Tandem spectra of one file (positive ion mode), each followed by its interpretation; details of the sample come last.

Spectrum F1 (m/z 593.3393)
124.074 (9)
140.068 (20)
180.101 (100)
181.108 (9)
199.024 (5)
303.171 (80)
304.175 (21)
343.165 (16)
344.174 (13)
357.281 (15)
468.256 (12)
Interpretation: [M+H]+ of C33H44N4O6; best candidate, uncertain: Urobilinogen, CCC1=C(C)C(Cc2[nH]c(Cc3[nH]c(CC4NC(=O)C(C)=C4CC)c(C)c3CCC(=O)O)c(CCC(=O)O)c2C)NC1=O. Likely class: Tetrapyrroles and derivatives. It comes off at 5.4 min.
Structure candidates for C33H44N4O6 [M+H]+, most likely first: 0.63 Urobilinogen, CCC1=C(C)C(Cc2[nH]c(Cc3[nH]c(CC4NC(=O)C(C)=C4CC)c(C)c3CCC(=O)O)c(CCC(=O)O)c2C)NC1=O; 0.06 CCC1=C(C)C(Cc2[nH]c(Cc3[nH]c(CC4NC(=O)C(CC)=C4C)c(C)c3CCC(=O)O)c(CCC(=O)O)c2C)NC1=O; 0.31 something else
Peak formulas, by exact mass: 140.068 C5H8N4O+•; 180.101 C10H14NO2+; 181.108 C8H13N4O+; 303.171 C20H21N3+•; 343.165 C19H23N2O4+; 344.174 C22H22N3O+

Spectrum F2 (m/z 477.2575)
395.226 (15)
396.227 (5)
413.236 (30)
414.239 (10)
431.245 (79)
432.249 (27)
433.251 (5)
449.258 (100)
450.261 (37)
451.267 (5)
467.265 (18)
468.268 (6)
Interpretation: Precursor loses CO to 449.258, CH2O2 to 431.245, CH2O2 + H2O to 413.236. It comes off at 5.9 min.

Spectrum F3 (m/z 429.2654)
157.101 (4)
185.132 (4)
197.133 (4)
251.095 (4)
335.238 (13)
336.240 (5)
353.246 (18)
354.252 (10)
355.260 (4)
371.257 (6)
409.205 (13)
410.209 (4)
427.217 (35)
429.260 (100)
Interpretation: The ion is C24H38NaO5+. It comes off at 4.9 min.

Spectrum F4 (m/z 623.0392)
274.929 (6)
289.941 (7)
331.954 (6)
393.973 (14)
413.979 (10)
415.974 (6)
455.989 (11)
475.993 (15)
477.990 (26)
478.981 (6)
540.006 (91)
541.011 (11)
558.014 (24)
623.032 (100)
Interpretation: Likely inorganic or metal-containing ion. This scan alone may not settle the call. It comes off at 6.5 min.

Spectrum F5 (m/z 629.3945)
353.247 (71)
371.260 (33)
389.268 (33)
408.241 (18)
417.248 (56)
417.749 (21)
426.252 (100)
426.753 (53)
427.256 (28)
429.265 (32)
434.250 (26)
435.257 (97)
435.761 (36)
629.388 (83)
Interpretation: Tentative composition C33H57O11+. This ion alone may not settle the call. It comes off at 4.9 min.

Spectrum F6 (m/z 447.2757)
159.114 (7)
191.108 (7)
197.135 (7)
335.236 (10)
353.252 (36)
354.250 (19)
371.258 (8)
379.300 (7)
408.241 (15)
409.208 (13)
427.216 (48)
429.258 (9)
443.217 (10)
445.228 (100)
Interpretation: The ion is C24H40NaO6+. Some main peaks are unassigned, so the spectrum may be mixed. It comes off at 4.9 min.

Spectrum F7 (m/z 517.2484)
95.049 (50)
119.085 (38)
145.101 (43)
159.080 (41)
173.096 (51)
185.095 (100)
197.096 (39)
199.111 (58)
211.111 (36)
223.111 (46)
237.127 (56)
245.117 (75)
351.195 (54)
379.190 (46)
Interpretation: Likely formula C28H36O9 ([M+H]+, ion C28H37O9+). It comes off at 4.8 min.
Peak formulas, by exact mass: 95.049 C6H7O+; 119.085 C9H11+; 145.101 C11H13+; 159.080 C11H11O+; 173.096 C12H13O+; 185.095 C13H13O+; 197.096 C14H13O+; 199.111 C14H15O+; 211.111 C15H15O+; 223.111 C16H15O+; 237.127 C17H17O+; 245.117 C15H17O3+; 351.195 C23H27O3+; 379.190 C24H27O4+

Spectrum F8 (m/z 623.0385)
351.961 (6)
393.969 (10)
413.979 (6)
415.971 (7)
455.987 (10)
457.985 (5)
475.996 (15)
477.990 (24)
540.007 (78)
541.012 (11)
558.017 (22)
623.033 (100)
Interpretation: Likely inorganic or metal-containing ion. This scan alone may not settle the call. It comes off at 5.4 min.

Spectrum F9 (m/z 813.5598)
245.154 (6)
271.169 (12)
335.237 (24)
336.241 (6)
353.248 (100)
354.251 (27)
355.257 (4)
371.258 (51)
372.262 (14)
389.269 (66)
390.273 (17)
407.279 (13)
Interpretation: The ion is C48H77O10+. It comes off at 4.9 min.

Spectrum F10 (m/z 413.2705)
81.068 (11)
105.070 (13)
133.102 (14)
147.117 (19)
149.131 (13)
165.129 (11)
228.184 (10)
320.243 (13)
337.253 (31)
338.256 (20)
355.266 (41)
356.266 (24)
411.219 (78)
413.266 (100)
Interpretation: Likely formula C24H38O4 ([M+Na]+, ion C24H38NaO4+). It comes off at 5.6 min.

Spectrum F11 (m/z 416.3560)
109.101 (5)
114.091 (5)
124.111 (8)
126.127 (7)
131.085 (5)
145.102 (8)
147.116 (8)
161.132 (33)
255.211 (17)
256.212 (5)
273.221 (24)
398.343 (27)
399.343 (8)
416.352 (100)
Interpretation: Likely Tomatidine, CC1CCC2(NC1)OC1CC3C4CCC5CC(O)CCC5(C)C4CCC3(C)C1C2C (C27H45NO2, [M+H]+). It comes off at 5.0 min.
Structure candidates for C27H45NO2 [M+H]+, most likely first: 0.88 Tomatidine, CC1CCC2(NC1)OC1CC3C4CCC5CC(O)CCC5(C)C4CCC3(C)C1C2C; 0.12 something else
Peak formulas, by exact mass: 109.101 C8H13+; 114.091 C6H12NO+; 124.111 C8H14N+; 126.127 C8H16N+; 131.085 C10H11+; 147.116 C11H15+; 161.132 C12H17+; 255.211 C19H27+; 273.221 C19H29O+; 416.352 C27H46NO2+ (precursor)

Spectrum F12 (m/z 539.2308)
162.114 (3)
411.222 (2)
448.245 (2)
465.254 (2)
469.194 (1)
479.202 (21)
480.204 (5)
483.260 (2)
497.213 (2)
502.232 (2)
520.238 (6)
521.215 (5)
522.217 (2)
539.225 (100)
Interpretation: Tentative composition C28H36NaO9+. It comes off at 4.8 min.

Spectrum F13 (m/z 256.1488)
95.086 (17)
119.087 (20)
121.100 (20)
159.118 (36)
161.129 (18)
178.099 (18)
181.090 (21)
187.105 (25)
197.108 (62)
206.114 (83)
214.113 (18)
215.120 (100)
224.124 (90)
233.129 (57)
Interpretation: Precursor loses C6H6 to 178.099. Small ions: 95.086 C7H11+. It comes off at 5.5 min.

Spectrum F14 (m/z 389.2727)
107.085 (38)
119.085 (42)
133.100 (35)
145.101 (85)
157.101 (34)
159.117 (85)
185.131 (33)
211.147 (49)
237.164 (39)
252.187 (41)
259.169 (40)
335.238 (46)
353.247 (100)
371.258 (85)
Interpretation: Likely CC(CCC(=O)O)C1CCC2C3C(O)C(O)C4CC(O)CCC4(C)C3CC(O)C12C or a close isomer (C24H40O6, [M+H-2H2O]+). Likely class: Steroids and steroid derivatives. It comes off at 5.2 min.
Structure candidates, most likely first: 0.11 3beta,7alpha,12alpha-Trihydroxychol-5-en-24-oic Acid, CC(CCC(=O)O)C1CCC2C3C(O)C=C4CC(O)CCC4(C)C3CC(O)C12C as [M+H-H2O]+; 0.05 CC(CCC(=O)O)C1CCC2C3C(O)C(O)C4CC(O)CCC4(C)C3CC(O)C12C as [M+H-2H2O]+; 0.04 CC(CCC(=O)O)C1CCC2C3C(=O)C(O)C4CC(O)CCC4(C)C3CCC12C as [M+H-H2O]+; 0.80 something else
Peak formulas, by exact mass: 107.085 C8H11+; 119.085 C9H11+; 133.100 C10H13+; 145.101 C11H13+; 157.101 C12H13+; 159.117 C12H15+; 185.131 C14H17+; 211.147 C16H19+; 252.187 C19H24+•; 259.169 C17H23O2+; 353.247 C24H33O2+; 371.258 C24H35O3+

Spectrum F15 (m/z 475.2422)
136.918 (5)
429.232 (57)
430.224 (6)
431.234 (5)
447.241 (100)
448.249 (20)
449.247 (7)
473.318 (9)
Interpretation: Ranked ion formulas (unconfirmed): C32H31N2O2+ (58% of fragment height). Precursor loses CO to 447.241, CH2O2 to 429.232. It comes off at 6.0 min.

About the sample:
Species: Homo sapiens
Mass spectrometer: maXis
Preparation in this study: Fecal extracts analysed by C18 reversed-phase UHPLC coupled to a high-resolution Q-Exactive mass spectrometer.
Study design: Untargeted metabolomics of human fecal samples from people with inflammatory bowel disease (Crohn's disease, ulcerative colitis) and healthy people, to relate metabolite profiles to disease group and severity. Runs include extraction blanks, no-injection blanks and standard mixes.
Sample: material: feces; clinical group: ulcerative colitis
Study: IBD Severity Part 2 Human Samples
Keywords: Human, IBD, Fecal, Serum
Accession: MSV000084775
